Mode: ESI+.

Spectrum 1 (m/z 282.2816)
282.2815[100%] <C18H36NO+ precursor>
247.2441[31%] <C18H31+ (loss of H2O + NH3)>
265.2550[30%] <C18H33O+ (loss of NH3)>
97.1021[14%] <C7H13+>
114.0923[11%] <C6H12NO+>
111.1178[10%] <C8H15+>
135.1179[10%] <C10H15+>
149.1337[10%] <C11H17+>
128.1081[9%] <C7H14NO+>
95.0864[9%] <C7H11+>
109.1022[7%] <C8H13+>
142.1238[7%] <C8H16NO+>
100.0766[7%] <C5H10NO+>
121.1021[7%] <C9H13+>
Annotation: Tentatively the lipid FA 18:1 amide (C18H35NO, [M+H]+). Confidence 0.53. Retention time: 83.3 min.

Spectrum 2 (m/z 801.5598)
219.1107[100%] <C7H15N4O4+>
784.4897[24%]
728.5199[10%] <C46H68N2O5+•>
783.7704[10%]
203.2039[6%]
219.9018[4%]
560.2205[4%]
504.0878[3%]
Annotation: [M+NH4]+ of C48H69N3O6, probably Irganox 3114, CC(C)(C)c1cc(Cn2c(=O)n(Cc3cc(C(C)(C)C)c(O)c(C(C)(C)C)c3)c(=O)n(Cc3cc(C(C)(C)C)c(O)c(C(C)(C)C)c3)c2=O)cc(C(C)(C)C)c1O. This scan alone may not settle the call. Confidence 0.71. Retention time: 83.2 min.
Candidates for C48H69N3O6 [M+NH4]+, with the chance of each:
Irganox 3114, CC(C)(C)c1cc(Cn2c(=O)n(Cc3cc(C(C)(C)C)c(O)c(C(C)(C)C)c3)c(=O)n(Cc3cc(C(C)(C)C)c(O)c(C(C)(C)C)c3)c2=O)cc(C(C)(C)C)c1O: 0.71
not listed: 0.29

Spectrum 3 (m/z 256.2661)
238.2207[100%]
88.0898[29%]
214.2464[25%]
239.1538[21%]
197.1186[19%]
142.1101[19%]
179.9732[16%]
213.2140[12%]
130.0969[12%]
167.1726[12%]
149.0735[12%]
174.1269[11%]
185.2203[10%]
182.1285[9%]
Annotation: Tentative composition C16H34NO+. This scan alone may not settle the call. Much of the strong signal is not assigned to this ion. Retention time: 83.2 min.

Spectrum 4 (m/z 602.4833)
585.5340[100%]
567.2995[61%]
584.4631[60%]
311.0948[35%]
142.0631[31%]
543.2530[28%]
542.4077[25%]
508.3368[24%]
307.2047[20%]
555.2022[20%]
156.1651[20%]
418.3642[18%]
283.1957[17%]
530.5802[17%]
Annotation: Tentative composition C37H64NO5+. Retention time: 83.0 min.

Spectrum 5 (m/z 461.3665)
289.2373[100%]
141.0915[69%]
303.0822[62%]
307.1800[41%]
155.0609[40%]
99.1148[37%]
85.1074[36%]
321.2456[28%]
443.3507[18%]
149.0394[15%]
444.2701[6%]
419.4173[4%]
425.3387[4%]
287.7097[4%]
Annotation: Tentative composition C29H49O4+. Retention time: 83.6 min.

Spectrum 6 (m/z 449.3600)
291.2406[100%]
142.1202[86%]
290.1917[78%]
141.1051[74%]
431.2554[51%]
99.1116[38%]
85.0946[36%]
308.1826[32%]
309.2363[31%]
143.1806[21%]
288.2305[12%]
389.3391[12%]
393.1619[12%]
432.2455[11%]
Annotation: Neutral losses: C2H4O2 to 389.3391. Low-mass fragments fit 143.1806 C10H23+. Retention time: 83.4 min.

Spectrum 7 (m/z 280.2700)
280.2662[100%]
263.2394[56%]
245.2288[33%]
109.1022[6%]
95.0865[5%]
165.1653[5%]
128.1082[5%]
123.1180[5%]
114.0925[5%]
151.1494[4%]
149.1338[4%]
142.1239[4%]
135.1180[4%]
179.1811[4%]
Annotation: Not annotated. Retention time: 83.0 min.

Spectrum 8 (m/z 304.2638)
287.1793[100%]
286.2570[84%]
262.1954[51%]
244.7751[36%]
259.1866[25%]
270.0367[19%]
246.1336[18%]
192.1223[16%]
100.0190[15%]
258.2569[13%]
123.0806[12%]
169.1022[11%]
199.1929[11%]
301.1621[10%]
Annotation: The ion is C18H35NNaO+. Another ion of the same compound would help confirm this. Retention time: 83.2 min.

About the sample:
Organism or sample type: Mus musculus
Mass spectrometer: LTQ Orbitrap Velos
Study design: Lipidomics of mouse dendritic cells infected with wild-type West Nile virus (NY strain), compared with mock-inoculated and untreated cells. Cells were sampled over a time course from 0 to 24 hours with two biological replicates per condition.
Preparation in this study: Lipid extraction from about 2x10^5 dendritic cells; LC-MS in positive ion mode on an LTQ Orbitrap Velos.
Sample: treatment: mock inoculum; material: dendritic cells; method: lipidomics, positive mode, LTQ Orbitrap Velos; time: 12 h
Project: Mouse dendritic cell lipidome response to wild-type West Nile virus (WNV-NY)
